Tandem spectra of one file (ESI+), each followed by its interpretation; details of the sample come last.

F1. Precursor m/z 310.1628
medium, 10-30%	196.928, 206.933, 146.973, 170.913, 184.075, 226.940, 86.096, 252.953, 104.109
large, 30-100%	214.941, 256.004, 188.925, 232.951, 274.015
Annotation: No confident match or formula. Retention time: 3.7 min.

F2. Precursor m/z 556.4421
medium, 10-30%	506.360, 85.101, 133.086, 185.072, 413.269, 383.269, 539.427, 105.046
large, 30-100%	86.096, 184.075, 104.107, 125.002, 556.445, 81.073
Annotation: Not annotated. Retention time: 3.7 min.

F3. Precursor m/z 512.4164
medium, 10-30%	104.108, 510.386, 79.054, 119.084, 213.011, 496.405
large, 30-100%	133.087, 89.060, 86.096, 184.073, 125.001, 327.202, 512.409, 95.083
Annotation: Unknown. Retention time: 3.8 min.

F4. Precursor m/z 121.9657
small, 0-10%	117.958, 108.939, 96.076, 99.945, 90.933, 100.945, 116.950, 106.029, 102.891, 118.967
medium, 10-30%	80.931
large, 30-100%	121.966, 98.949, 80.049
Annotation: Reads as inorganic or metal-containing ion. Retention time: 3.8 min.

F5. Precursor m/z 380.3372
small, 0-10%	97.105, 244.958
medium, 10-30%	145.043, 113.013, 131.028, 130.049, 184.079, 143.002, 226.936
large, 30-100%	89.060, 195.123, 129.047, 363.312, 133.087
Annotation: [M+NH4]+ of C20H42O5; a weak lead is 3,6,9,12-Tetraoxatetracosan-1-ol, CCCCCCCCCCCCOCCOCCOCCOCCO or something close to it. Retention time: 3.8 min.
Structure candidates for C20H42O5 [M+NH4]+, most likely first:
  0.60 3,6,9,12-Tetraoxatetracosan-1-ol, CCCCCCCCCCCCOCCOCCOCCOCCO
  0.40 other
Peak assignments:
  363.312 C20H43O5+ (NH3 lost)
  195.123 C8H19O5+

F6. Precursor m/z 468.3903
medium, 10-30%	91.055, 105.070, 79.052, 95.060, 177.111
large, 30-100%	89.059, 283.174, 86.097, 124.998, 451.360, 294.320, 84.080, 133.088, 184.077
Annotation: Mass differences fit NH3 to 451.360. Retention time: 3.8 min.

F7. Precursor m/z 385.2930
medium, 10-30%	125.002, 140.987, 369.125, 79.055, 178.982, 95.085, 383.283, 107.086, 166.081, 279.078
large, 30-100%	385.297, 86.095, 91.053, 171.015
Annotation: Not annotated. Retention time: 3.9 min.

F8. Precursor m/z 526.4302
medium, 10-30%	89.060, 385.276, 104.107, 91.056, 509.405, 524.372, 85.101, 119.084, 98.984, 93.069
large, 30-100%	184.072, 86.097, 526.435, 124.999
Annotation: Mass differences fit NH3 to 509.405. Retention time: 3.9 min.

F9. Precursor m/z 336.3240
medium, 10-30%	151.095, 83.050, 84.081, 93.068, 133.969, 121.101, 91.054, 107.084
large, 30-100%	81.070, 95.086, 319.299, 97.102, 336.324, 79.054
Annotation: Ion formula probably C22H42NO+. This spectrum alone may not be enough to confirm it. Retention time: 3.9 min.
Peak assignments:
  336.324 C22H42NO+ precursor
  319.299 C22H39O+ (NH3 lost)
  121.101 C9H13+
  107.084 C8H11+
  97.102 C7H13+
  95.086 C7H11+
  91.054 C7H7+
  84.081 C5H10N+
  83.050 C5H7O+
  81.070 C6H9+
  79.054 C6H7+

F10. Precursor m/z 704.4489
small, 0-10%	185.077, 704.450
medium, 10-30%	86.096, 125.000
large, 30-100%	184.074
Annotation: A weak lead: PC 28:3;O2, C36H66NO10P, [M+H]+. Retention time: 4.0 min.
Peak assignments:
  704.450 C36H67NO10P+ precursor
  125.000 C2H6O4P+
  86.096 C5H12N+

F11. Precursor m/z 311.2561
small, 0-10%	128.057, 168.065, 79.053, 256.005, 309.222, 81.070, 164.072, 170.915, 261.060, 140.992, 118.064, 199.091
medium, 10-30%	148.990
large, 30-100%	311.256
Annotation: Ion formula probably C19H35O3+. This scan alone may not settle the call. Retention time: 4.0 min.

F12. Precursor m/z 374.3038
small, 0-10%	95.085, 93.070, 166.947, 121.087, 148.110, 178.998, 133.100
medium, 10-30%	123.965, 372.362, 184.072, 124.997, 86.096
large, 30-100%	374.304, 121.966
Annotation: The ion is C22H41NNaO2+. This ion alone may not settle the call. Retention time: 4.0 min.

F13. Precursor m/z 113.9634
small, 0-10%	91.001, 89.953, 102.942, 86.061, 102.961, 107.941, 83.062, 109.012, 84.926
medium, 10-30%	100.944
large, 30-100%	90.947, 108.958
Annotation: Reads as inorganic or metal-containing ion. Retention time: 4.1 min.

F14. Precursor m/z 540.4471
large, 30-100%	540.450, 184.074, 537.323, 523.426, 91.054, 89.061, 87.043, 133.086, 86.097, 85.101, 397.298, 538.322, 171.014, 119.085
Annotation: No confident match or formula. Retention time: 4.1 min.

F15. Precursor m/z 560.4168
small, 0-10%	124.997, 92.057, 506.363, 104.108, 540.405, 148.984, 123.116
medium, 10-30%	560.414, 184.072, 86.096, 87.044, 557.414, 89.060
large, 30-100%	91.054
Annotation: Likely formula C30H54O8 ([M+NH4]+, ion C30H58NO8+). This scan alone may not settle the call. Retention time: 4.1 min.
Peak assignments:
  560.414 C30H58NO8+ precursor
  123.116 C9H15+
  91.054 C7H7+
  87.044 C4H7O2+

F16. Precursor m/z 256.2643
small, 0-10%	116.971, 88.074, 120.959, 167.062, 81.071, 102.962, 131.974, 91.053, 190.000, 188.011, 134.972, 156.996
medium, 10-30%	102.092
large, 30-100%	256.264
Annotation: Ion formula probably C16H34NO+. Retention time: 4.1 min.

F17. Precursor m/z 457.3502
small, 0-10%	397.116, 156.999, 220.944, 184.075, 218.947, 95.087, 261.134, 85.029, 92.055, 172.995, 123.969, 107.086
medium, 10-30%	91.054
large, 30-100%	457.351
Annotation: Unknown. Retention time: 4.1 min.

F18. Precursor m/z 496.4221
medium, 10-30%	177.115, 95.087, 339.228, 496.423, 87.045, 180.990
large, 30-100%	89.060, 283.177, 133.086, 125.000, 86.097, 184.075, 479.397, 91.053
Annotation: Mass differences fit NH3 to 479.397. Retention time: 4.1 min.

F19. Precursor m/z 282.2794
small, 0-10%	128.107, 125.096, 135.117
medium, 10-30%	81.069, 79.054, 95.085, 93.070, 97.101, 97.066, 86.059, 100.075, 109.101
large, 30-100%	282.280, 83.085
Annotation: The ion is C18H36NO+. Retention time: 4.1 min.
Peak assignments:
  282.280 C18H36NO+ precursor
  135.117 C10H15+
  128.107 C7H14NO+
  125.096 C8H13O+
  109.101 C8H13+
  100.075 C5H10NO+
  97.101 C7H13+
  97.066 C6H9O+
  95.085 C7H11+
  93.070 C7H9+
  86.059 C4H8NO+
  83.085 C6H11+
  81.069 C6H9+
  79.054 C6H7+

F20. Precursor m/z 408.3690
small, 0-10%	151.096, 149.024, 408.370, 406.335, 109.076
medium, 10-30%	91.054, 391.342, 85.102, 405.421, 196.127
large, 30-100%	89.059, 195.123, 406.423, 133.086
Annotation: Mass differences fit NH3 to 391.342. Retention time: 4.1 min.

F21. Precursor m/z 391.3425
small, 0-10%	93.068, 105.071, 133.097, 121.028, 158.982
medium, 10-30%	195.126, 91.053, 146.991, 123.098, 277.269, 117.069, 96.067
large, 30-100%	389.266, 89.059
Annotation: The ion is C22H47O5+. This scan alone may not settle the call. Much of the strong signal is not assigned to this ion. Retention time: 4.2 min.

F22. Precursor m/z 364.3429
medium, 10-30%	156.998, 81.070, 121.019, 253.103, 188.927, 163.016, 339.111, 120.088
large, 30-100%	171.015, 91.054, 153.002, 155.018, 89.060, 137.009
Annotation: No confident match or formula. Retention time: 4.2 min.

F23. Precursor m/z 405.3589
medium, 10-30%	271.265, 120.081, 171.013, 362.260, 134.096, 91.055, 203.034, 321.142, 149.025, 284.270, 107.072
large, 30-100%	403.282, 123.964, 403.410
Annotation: Unassigned. Retention time: 4.3 min.

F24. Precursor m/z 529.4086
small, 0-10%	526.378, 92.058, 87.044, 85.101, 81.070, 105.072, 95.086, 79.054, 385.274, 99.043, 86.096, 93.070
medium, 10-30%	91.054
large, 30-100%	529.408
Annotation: Unknown. Retention time: 4.3 min.

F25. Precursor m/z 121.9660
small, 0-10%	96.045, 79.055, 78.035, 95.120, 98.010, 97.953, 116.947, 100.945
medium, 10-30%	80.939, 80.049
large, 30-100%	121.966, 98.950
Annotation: Reads as inorganic or metal-containing ion. This scan alone may not settle the call. Retention time: 4.3 min.

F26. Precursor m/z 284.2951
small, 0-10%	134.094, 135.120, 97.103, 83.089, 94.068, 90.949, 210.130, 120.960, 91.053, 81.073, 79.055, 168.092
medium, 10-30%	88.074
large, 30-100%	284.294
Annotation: Ion formula probably C18H38NO+. Retention time: 4.4 min.

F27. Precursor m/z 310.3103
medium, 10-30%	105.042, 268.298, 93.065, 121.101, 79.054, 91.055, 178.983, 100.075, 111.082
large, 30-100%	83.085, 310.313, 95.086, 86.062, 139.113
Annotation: Formula candidates: C20H40NO+, score 0.71. If right, neutral C20H39NO, [M+H]+. Assuming C20H40NO+: fragment formulas: 268.298 C18H38N+, 139.113 C9H15O+, 121.101 C9H13+, 111.082 C7H11O+, 100.075 C5H10NO+, 95.086 C7H11+, 91.055 C7H7+, 83.085 C6H11+, 79.054 C6H7+. Mass differences fit C2H2O to 268.298. Retention time: 4.4 min.

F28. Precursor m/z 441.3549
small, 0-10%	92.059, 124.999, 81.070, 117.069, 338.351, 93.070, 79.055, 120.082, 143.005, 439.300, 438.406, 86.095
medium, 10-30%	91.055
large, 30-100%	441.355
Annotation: No confident match or formula. Retention time: 4.4 min.

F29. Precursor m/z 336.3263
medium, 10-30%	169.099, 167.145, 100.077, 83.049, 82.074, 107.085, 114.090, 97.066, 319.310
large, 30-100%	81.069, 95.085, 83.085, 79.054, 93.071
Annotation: Ion formula probably C22H42NO+. This scan alone may not settle the call. Retention time: 4.5 min.
Peak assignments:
  114.090 C6H12NO+
  107.085 C8H11+
  100.077 C5H10NO+
  95.085 C7H11+
  93.071 C7H9+
  83.085 C6H11+
  83.049 C5H7O+
  81.069 C6H9+
  79.054 C6H7+

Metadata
MS platform: maXis
Preparation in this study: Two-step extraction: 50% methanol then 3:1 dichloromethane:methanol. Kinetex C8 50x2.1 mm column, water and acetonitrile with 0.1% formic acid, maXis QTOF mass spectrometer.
Run type: pooled QC
Dataset: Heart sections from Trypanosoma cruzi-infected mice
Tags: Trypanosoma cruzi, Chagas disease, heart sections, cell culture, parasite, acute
